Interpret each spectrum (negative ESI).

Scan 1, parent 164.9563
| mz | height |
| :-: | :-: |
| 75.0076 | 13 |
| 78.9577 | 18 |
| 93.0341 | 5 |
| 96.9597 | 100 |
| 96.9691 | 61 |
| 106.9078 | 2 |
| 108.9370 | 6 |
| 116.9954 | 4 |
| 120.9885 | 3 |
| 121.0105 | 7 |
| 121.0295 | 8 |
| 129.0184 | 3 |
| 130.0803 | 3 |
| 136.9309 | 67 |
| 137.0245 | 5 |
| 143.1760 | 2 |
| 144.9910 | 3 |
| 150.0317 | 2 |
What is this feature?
Likely inorganic or metal-containing ion. (p = 0.80) The spectrum may be mixed. It comes off at 156 s. Energy setting: 40.

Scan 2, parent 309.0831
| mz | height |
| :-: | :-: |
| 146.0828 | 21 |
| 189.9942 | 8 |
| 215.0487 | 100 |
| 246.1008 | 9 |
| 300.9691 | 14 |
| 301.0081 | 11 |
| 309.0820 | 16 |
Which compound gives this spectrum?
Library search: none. Ranked ion formulas (unconfirmed): C15H18ClN2OS- 0.12. The spectrum may be mixed. It comes off at 177 s. Energy setting: 40.

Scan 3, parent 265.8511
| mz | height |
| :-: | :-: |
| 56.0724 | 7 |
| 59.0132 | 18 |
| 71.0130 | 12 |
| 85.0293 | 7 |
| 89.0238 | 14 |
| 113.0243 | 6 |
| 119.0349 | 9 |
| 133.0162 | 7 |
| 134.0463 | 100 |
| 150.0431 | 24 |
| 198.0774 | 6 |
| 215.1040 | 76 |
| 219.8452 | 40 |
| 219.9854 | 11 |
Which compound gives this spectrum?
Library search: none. No confident formula. Mass differences fit CH2O2 to 219.8452. The spectrum may be mixed. It comes off at 182 s. Energy setting: 40.

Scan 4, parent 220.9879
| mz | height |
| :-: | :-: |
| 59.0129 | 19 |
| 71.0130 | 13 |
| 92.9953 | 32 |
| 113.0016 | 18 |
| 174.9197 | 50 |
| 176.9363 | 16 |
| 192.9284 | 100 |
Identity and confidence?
Likely inorganic or metal-containing ion. (p = 0.80) The spectrum may be mixed. It comes off at 158 s. Energy setting: 40.

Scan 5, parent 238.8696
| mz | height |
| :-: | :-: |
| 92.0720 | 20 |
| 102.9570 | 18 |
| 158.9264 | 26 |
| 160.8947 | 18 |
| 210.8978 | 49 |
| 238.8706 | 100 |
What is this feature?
Likely inorganic or metal-containing ion. (p = 0.65) The spectrum may be mixed. It comes off at 158 s. Energy setting: 40.

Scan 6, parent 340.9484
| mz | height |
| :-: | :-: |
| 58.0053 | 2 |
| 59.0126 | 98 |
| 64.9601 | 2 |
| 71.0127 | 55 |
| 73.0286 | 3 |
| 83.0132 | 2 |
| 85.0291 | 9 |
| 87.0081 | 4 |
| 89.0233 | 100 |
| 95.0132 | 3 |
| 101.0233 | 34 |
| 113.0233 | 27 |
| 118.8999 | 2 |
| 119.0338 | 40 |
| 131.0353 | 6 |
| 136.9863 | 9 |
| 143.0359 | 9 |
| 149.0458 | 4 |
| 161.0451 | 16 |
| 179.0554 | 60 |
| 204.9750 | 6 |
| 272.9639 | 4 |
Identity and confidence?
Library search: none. No confident formula. The spectrum may be mixed. It comes off at 157 s. Energy setting: 40.

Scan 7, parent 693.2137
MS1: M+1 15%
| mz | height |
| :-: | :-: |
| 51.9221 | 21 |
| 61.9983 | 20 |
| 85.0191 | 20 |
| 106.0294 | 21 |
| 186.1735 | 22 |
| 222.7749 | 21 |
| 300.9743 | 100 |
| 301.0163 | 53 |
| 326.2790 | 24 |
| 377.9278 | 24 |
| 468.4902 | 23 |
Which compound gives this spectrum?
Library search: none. Ranked ion formulas (unconfirmed): C23H41N4O18S- 0.23. It comes off at 145 s. Energy setting: 40.

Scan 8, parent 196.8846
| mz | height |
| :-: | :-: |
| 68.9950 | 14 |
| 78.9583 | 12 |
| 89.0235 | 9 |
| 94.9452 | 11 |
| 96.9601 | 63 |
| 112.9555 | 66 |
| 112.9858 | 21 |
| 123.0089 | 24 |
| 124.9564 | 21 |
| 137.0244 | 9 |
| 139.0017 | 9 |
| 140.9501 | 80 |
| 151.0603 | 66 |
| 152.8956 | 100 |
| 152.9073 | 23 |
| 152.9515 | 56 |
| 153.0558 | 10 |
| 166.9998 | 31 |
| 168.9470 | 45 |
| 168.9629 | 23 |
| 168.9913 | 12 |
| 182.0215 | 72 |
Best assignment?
Likely inorganic or metal-containing ion. (p = 0.80) The spectrum may be mixed. It comes off at 180 s. Energy setting: 40.

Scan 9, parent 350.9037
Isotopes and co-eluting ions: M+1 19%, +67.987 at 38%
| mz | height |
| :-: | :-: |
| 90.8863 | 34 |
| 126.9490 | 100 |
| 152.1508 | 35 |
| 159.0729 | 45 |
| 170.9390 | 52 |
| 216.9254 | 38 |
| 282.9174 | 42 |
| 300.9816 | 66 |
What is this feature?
Likely inorganic or metal-containing ion. (p = 0.65). It comes off at 159 s. Energy setting: 40.

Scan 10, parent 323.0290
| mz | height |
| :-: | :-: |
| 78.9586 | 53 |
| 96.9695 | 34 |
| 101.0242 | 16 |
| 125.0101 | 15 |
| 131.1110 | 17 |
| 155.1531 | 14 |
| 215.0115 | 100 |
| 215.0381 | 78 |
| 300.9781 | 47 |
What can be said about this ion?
Tentative composition C9H12N2O9P-. This scan alone may not settle the call. The spectrum may be mixed. It comes off at 145 s. Energy setting: 40.

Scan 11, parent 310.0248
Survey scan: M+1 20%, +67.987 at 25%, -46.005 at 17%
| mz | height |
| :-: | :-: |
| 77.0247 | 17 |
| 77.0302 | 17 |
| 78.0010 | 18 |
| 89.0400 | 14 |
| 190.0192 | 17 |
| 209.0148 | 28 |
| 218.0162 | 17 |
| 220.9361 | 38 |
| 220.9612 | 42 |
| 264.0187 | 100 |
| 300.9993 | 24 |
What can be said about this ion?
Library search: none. No confident formula. Mass differences fit CH2O2 to 264.0187. It comes off at 169 s. Energy setting: 40.

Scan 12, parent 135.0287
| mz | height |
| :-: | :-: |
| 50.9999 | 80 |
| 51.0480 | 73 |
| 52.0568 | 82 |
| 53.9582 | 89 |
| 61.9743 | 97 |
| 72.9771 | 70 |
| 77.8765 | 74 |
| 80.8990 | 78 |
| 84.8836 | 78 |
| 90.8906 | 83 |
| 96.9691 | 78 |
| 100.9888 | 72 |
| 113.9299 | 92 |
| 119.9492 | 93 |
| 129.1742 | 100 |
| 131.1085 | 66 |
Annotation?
Likely inorganic or metal-containing ion. (p = 0.65) The spectrum may be mixed. It comes off at 190 s. Energy setting: 40.

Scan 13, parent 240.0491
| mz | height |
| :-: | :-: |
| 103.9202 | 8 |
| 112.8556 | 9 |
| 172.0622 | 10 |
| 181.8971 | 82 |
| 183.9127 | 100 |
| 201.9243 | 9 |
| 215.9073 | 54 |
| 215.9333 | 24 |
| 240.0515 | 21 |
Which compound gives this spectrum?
Likely inorganic or metal-containing ion. (p = 0.80) The spectrum may be mixed. It comes off at 158 s. Energy setting: 40.

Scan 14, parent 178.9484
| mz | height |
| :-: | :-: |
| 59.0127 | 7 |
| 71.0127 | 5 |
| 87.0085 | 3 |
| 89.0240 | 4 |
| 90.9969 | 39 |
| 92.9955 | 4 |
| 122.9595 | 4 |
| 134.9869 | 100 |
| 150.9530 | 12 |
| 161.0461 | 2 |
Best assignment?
Likely inorganic or metal-containing ion. (p = 0.80) The spectrum may be mixed. It comes off at 189 s. Energy setting: 40.

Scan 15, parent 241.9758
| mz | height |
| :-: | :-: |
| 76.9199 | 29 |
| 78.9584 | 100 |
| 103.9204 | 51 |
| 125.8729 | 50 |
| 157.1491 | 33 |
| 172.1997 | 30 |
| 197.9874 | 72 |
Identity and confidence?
Likely inorganic or metal-containing ion. (p = 0.65) The spectrum may be mixed. It comes off at 163 s. Energy setting: 40.

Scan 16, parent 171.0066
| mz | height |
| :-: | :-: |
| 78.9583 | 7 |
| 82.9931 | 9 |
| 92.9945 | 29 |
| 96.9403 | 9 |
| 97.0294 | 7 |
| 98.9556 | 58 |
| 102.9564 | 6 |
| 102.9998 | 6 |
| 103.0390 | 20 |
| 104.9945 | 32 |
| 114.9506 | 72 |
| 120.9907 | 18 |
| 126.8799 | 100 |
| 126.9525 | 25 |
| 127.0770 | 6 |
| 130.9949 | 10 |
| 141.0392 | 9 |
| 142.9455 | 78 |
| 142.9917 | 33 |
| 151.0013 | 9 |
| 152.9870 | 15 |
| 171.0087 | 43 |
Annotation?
Tentative composition C3H8O6P-. The call may need more than this one scan. Some main peaks are unassigned, so the spectrum may be mixed. The spectrum may be mixed. It comes off at 168 s. Energy setting: 40.

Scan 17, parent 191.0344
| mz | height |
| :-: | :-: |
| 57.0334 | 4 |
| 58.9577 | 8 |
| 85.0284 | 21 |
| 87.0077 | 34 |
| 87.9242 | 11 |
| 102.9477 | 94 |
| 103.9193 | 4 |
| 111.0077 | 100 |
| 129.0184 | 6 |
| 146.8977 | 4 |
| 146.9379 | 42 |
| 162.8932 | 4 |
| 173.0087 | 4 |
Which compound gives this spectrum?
Likely inorganic or metal-containing ion. (p = 0.80) The spectrum may be mixed. It comes off at 163 s. Energy setting: 40.

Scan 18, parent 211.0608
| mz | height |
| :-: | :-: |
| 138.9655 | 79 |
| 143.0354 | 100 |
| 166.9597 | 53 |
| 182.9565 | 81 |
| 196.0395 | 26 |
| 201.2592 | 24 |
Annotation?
Tentative composition C10H11O5-. The spectrum may be mixed. It comes off at 166 s. Energy setting: 40.

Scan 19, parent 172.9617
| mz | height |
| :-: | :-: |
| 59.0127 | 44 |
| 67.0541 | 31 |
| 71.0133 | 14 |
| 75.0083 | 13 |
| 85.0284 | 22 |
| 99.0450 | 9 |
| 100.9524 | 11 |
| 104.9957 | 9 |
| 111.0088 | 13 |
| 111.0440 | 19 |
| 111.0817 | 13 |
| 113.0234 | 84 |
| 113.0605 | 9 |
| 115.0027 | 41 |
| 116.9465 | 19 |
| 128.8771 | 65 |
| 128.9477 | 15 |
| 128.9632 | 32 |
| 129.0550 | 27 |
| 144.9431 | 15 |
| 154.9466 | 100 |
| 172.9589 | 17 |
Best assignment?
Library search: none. No confident formula. The spectrum may be mixed. It comes off at 162 s. Energy setting: 40.

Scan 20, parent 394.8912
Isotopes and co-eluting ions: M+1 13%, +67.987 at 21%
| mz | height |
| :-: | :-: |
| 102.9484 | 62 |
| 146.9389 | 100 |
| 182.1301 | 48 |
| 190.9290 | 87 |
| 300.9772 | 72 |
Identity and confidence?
Likely inorganic or metal-containing ion. (p = 0.80). It comes off at 184 s. Energy setting: 40.

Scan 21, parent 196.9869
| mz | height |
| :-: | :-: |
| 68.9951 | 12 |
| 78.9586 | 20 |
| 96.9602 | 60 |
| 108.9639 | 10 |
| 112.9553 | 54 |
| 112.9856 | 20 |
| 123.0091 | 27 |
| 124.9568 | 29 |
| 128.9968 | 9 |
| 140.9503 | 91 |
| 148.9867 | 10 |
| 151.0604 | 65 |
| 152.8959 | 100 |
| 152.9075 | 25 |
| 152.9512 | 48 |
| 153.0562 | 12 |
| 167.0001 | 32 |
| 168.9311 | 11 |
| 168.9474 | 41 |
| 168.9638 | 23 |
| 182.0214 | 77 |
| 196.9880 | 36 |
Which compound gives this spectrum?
Likely inorganic or metal-containing ion. (p = 0.80) The spectrum may be mixed. It comes off at 182 s. Energy setting: 40.

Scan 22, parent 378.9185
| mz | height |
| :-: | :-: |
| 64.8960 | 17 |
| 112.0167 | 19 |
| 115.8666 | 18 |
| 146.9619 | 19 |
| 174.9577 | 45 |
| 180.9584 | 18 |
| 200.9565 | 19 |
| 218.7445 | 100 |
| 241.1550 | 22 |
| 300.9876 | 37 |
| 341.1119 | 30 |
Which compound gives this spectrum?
Likely inorganic or metal-containing ion. (p = 0.65) The spectrum may be mixed. It comes off at 176 s. Energy setting: 40.

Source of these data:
Organism: Triticum aestivum
MS platform: Thermo Q Exactive HF-X Orbitrap
Method: negative polarity, C18
Material: grain
Extract: 80% methanol
Strain: Zhengmai 7698
Sample: chromatography: Reversed phase; Thermo Hypersil GOLD C18 (100 x 2.1mm, 1.9um); cultivar: ZM7698
Dataset: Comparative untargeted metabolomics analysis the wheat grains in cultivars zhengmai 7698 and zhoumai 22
